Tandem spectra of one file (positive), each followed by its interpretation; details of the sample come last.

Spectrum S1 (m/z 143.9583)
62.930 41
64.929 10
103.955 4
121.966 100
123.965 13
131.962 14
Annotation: Likely inorganic or metal-containing ion. Confidence 0.80. RT 12.9 min.

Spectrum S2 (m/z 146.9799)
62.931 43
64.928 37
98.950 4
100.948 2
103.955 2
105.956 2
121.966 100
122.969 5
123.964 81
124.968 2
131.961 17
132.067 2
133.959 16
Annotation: Likely inorganic or metal-containing ion. Confidence 0.80. RT 13.1 min.

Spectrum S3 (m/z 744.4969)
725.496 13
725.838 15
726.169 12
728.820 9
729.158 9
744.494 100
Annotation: Best ion formula, uncertain: C41H72NNaO7P+. Another ion of the same compound would help confirm this. RT 12.8 min.

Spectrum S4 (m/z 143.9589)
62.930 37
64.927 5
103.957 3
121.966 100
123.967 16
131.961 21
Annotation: Likely inorganic or metal-containing ion. Confidence 0.80. RT 12.9 min.

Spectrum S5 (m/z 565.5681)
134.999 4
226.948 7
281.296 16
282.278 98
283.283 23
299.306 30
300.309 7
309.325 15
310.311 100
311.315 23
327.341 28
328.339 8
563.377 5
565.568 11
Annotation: [M+H]+ of C36H72N2O2; a weak lead is N-[2-(hexadecanoylamino)ethyl]octadecanamide, CCCCCCCCCCCCCCCCCC(=O)NCCNC(=O)CCCCCCCCCCCCCCC or something close to it. Class: Fatty Acyls. Confidence 0.64. RT 13.1 min.
Annotated peaks: 281.296: C18H37N2+; 282.278: C18H36NO+; 299.306: C18H39N2O+; 309.325: C20H41N2+; 310.311: C20H40NO+; 565.568: C36H73N2O2+ (precursor)
Possible structures for C36H72N2O2 [M+H]+ (probability): N-[2-(hexadecanoylamino)ethyl]octadecanamide, CCCCCCCCCCCCCCCCCC(=O)NCCNC(=O)CCCCCCCCCCCCCCC, p=0.64; something else, p=0.36

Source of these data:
Source given for the study: food metagenome
Mass spectrometer: maXis
Study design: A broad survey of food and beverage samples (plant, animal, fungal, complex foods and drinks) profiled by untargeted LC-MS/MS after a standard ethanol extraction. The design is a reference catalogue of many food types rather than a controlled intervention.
Sample metadata: material: Cheese_sheep_hard; method: C18 reverse phase UHPLC, ESI positive, Bruker maXis impact HD; extract: ethanol-water (19:1); setting: solid material, frozen
Dataset: GFOP - Food - Beverage - Data set 1
